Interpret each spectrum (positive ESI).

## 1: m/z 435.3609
	98.984 ... 100.0 = H4O4P+
	116.997 ... 12.3
	197.011 ... 5.2
	210.997 ... 4.3
	230.002 ... 4.6
	267.174 ... 7.1
	433.303 ... 16.1
	433.346 ... 12.2
	433.401 ... 4.8
Interpretation: Tentatively Tris(2-ethylhexyl)phosphate, CCCCC(CC)COP(=O)(OCC(CC)CCCC)OCC(CC)CCCC (C24H51O4P, [M+H]+). Class: Organic phosphoric acids and derivatives. Confidence 0.63. Observed at 530 s.
Structure candidates for C24H51O4P [M+H]+, most likely first: Tris(2-ethylhexyl)phosphate, CCCCC(CC)COP(=O)(OCC(CC)CCCC)OCC(CC)CCCC (63%); dodecyl dihexyl phosphate, CCCCCCCCCCCCOP(=O)(OCCCCCC)OCCCCCC (8%); trioctyl phosphate, CCCCCCCCOP(=O)(OCCCCCCCC)OCCCCCCCC (6%); didodecyl hydrogen phosphate, CCCCCCCCCCCCOP(=O)(O)OCCCCCCCCCCCC (3%); not listed (20%)

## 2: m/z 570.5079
	81.066 ... 10.6
	133.103 ... 8.0
	143.087 ... 7.8
	227.202 ... 9.1
	245.225 ... 8.9 = C18H29+
	262.252 ... 20.8 = C18H32N+
	263.255 ... 9.3
	280.261 ... 26.0 = C18H34NO+
	281.276 ... 11.3
	283.283 ... 7.3
	299.280 ... 8.6
	534.485 ... 12.0 = C34H64NO3+ loss of 2 H2O
	552.501 ... 38.3 = C34H66NO4+ loss of H2O
	553.506 ... 30.8
	567.575 ... 10.4
	568.440 ... 7.5
	568.545 ... 7.5
	570.508 ... 100.0 = precursor
Interpretation: Best ion formula, uncertain: C34H68NO5+. Confidence 0.82. Observed at 532 s.

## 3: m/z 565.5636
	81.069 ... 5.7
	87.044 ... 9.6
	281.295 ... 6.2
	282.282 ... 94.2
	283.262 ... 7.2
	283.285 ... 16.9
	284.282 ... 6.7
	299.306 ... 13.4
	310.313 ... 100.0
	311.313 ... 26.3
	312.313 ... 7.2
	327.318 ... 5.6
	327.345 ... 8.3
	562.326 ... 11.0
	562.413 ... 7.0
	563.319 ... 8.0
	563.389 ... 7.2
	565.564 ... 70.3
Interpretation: Ion formula C36H73N2O2+; adduct and structure open. This scan alone may not settle the call. Observed at 532 s.

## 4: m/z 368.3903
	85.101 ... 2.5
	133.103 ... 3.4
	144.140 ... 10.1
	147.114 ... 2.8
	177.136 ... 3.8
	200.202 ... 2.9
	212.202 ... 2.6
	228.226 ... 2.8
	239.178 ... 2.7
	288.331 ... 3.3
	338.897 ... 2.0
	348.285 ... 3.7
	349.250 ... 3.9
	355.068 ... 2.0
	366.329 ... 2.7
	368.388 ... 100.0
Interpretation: Ion formula C24H50NO+; adduct and structure open. This scan alone may not settle the call. Observed at 533 s.

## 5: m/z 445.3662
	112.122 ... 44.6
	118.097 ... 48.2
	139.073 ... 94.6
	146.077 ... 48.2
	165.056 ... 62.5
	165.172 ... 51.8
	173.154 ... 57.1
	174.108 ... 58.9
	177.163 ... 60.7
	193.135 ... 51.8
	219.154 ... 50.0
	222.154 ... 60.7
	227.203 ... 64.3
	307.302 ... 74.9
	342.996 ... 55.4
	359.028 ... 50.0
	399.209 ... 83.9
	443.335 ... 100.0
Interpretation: Ion formula C29H49O3+; adduct and structure open. This scan alone may not settle the call. Observed at 540 s.

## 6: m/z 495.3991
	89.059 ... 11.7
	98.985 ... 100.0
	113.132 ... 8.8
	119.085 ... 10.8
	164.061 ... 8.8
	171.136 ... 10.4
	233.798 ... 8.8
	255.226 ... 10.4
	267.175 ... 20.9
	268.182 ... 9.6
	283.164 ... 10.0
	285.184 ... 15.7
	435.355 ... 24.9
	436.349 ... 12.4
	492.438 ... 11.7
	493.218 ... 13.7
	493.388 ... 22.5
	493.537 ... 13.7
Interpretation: By mass alone: 119.085 C9H11+, 113.132 C8H17+, 89.059 C4H9O2+. Observed at 541 s.

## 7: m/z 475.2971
	98.984 ... 100.0 = H4O4P+
	116.997 ... 7.2
	151.150 ... 4.4
	251.051 ... 7.0
	267.171 ... 23.7 = C12H28O4P+
	269.178 ... 4.0
	285.190 ... 5.9
	287.179 ... 5.9
	307.112 ... 4.4
	307.352 ... 6.8
	363.172 ... 17.1 = C20H28O4P+
	364.178 ... 5.0
	392.297 ... 5.1
	435.359 ... 17.4
	473.232 ... 4.4
	473.270 ... 18.0
	473.302 ... 27.1
Interpretation: Best ion formula, uncertain: C28H44O4P+. This scan alone may not settle the call. Confidence 0.76. Observed at 543 s.

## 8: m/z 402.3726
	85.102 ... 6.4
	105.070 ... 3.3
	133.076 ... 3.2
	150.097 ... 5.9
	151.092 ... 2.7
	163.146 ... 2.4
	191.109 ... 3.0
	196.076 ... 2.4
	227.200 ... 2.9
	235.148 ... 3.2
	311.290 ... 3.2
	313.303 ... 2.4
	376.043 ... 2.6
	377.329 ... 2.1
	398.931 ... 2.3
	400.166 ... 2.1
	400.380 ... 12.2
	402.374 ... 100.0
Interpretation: Best ion formula, uncertain: C27H48NO+. This scan alone may not settle the call. Observed at 544 s.

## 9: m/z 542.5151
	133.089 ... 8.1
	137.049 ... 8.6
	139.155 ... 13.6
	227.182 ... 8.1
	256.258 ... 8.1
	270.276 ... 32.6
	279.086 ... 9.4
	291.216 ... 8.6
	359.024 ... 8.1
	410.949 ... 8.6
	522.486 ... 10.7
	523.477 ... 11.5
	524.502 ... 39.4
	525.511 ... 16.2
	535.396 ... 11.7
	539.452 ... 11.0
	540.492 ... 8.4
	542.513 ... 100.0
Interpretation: Best ion formula, uncertain: C33H68NO4+. Observed at 546 s.

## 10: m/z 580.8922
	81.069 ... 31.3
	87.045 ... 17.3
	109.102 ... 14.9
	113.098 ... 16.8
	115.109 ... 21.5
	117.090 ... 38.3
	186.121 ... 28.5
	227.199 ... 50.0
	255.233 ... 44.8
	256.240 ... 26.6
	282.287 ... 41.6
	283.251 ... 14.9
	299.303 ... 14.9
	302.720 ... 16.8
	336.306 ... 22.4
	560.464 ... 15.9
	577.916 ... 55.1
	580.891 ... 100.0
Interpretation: By mass alone: 109.102 C8H13+, 87.045 C4H7O2+, 81.069 C6H9+. Observed at 548 s.

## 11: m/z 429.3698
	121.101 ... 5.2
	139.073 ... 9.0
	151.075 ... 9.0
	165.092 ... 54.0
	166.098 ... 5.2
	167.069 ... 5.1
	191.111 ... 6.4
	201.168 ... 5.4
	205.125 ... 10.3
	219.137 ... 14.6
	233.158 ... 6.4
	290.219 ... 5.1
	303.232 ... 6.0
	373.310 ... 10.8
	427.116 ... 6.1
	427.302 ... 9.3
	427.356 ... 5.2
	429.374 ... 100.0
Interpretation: Ion formula C29H49O2+; adduct and structure open. This scan alone may not settle the call. Observed at 549 s.

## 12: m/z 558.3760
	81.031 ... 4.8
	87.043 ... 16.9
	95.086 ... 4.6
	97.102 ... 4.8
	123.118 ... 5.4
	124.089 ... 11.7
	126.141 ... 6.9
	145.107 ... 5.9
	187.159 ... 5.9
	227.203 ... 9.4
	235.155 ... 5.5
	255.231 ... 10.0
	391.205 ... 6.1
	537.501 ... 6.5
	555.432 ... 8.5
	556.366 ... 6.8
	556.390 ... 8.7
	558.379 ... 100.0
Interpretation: By mass alone: 97.102 C7H13+, 95.086 C7H11+, 87.043 C4H7O2+. Observed at 549 s.

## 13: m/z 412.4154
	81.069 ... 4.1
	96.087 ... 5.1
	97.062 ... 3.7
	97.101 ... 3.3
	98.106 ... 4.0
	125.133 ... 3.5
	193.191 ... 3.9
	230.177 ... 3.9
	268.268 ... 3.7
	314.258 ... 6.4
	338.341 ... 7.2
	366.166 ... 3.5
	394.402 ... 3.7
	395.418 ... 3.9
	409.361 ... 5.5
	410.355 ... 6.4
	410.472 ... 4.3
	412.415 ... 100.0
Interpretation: Best ion formula, uncertain: C26H54NO2+. Observed at 550 s.

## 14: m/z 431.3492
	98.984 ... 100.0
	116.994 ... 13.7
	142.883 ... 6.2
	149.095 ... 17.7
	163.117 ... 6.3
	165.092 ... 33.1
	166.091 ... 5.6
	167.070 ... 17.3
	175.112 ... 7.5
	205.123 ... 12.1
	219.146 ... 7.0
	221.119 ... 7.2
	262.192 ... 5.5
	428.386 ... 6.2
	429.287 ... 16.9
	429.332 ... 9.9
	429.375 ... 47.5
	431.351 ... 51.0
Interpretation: Best ion formula, uncertain: C28H47O3+. This scan alone may not settle the call. Much of the strong signal is not assigned to this ion. Observed at 550 s.

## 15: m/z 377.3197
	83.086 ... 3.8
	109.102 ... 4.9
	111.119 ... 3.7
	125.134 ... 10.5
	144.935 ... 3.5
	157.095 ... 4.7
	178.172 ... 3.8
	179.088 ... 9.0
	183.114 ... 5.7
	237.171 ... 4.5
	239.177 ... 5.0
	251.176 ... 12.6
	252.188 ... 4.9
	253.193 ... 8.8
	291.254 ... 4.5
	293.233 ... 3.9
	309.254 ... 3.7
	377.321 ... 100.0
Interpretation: Ion formula C28H41+; adduct and structure open. This scan alone may not settle the call. Observed at 551 s.

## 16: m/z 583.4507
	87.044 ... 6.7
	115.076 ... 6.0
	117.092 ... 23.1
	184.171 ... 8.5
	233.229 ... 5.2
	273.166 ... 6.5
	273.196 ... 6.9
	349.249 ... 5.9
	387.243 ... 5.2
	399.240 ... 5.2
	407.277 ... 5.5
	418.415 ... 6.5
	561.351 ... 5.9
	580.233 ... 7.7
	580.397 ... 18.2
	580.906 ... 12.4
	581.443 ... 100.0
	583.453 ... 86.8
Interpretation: By mass alone: 115.076 C6H11O2+, 87.044 C4H7O2+. Observed at 551 s.

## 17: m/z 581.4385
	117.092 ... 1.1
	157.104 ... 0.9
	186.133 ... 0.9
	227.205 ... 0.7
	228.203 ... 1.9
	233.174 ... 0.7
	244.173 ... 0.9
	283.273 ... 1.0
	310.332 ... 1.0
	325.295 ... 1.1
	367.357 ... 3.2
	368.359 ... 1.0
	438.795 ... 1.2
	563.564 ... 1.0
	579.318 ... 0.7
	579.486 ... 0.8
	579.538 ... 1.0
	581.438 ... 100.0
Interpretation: Best ion formula, uncertain: C32H62NaO7+. Another ion of the same compound would help confirm this. Observed at 552 s.

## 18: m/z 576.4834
	171.138 ... 4.9 = C10H19O2+
	199.169 ... 6.2 = C12H23O2+
	227.201 ... 100.0 = C14H27O2+
	228.205 ... 18.1
	255.235 ... 8.6
	576.485 ... 12.6 = precursor
Interpretation: Best ion formula, uncertain: C32H66NO7+. Another ion of the same compound would help confirm this. Confidence 0.89. Observed at 555 s.

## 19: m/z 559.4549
	171.137 ... 7.4 = C10H19O2+
	199.169 ... 9.6 = C12H23O2+
	227.201 ... 100.0 = C14H27O2+
	228.204 ... 21.8
	255.232 ... 4.6 = C16H31O2+
	283.261 ... 5.1 = C18H35O2+
	538.510 ... 4.5
	556.539 ... 4.5
Interpretation: [M+H]+ of C32H62O7; a weak lead is CCCCCCCCCCCC(=O)OCCOCCOCCOCCOC(=O)CCCCCCCCCCC or something close to it. Confidence 0.66. Observed at 555 s.
Structure candidates for C32H62O7 [M+H]+, most likely first: CCCCCCCCCCCC(=O)OCCOCCOCCOCCOC(=O)CCCCCCCCCCC (66%); not listed (34%)

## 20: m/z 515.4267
	98.985 ... 7.4
	109.107 ... 8.7
	126.136 ... 7.4
	147.081 ... 9.4 = C10H11O+
	158.952 ... 10.1
	177.115 ... 19.5
	188.117 ... 8.7
	199.167 ... 19.8
	210.171 ... 9.7
	227.200 ... 100.0 = C14H27O2+
	228.205 ... 16.4
	270.248 ... 10.1
	333.209 ... 8.4
	432.344 ... 7.0
	468.201 ... 6.0
	468.353 ... 7.4
	513.360 ... 6.7
	513.400 ... 7.0
Interpretation: Likely formula C30H58O6 ([M+H]+, ion C30H59O6+). This scan alone may not settle the call. Confidence 0.87. Observed at 557 s.
Structure candidates for C30H58O6 [M+H]+, most likely first: 2-[2-(2-dodecanoyloxyethoxy)ethoxy]ethyl dodecanoate, CCCCCCCCCCCC(=O)OCCOCCOCCOC(=O)CCCCCCCCCCC (36%); not listed (64%)

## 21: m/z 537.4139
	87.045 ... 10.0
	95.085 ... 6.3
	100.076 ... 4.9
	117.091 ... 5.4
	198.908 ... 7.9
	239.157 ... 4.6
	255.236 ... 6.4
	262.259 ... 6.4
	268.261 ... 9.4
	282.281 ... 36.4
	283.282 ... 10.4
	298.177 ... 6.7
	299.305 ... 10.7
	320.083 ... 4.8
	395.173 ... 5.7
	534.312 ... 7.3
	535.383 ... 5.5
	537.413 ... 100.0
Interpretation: Best ion formula, uncertain: C30H58NaO6+. Another ion of the same compound would help confirm this. Observed at 559 s.

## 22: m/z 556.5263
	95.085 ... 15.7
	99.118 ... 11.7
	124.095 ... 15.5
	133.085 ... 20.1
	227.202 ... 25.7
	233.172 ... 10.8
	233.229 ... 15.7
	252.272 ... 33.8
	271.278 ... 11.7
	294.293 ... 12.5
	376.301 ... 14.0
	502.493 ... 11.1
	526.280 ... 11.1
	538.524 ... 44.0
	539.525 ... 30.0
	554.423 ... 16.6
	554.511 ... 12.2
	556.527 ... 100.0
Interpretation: Ion formula C34H70NO4+; adduct and structure open. This scan alone may not settle the call. Observed at 559 s.

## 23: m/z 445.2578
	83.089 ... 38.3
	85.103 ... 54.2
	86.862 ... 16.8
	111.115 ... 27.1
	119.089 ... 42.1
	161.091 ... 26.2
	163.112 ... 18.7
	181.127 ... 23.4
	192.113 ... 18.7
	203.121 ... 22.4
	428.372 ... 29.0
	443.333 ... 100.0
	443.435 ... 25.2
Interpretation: By mass alone: 163.112 C11H15O+, 161.091 C6H13N2O3+. Observed at 560 s.

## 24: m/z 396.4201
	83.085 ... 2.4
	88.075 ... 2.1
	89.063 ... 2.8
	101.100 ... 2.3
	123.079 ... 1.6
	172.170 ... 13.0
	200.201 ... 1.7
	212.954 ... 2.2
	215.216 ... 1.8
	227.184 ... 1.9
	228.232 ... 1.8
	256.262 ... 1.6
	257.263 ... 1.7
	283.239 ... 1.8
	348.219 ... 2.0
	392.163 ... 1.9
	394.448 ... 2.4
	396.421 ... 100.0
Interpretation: Likely formula C26H53NO ([M+H]+, ion C26H54NO+). Observed at 563 s.

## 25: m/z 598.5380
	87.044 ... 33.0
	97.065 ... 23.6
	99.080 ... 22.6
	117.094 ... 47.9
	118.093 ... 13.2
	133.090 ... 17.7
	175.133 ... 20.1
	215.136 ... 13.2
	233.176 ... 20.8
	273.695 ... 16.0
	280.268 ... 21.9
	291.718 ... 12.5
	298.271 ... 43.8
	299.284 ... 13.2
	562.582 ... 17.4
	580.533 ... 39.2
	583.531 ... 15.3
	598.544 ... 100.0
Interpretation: Ion formula C36H72NO5+; adduct and structure open. This scan alone may not settle the call. Observed at 564 s.

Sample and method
Organism or sample type: Homo sapiens
MS platform: maXis impact HD
Preparation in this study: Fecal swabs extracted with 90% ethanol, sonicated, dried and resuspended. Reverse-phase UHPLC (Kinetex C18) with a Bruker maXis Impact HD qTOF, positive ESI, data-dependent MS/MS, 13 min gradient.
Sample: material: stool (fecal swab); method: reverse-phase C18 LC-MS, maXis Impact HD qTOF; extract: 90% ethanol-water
Dataset: American Gut Phase 1 - Metabolomics
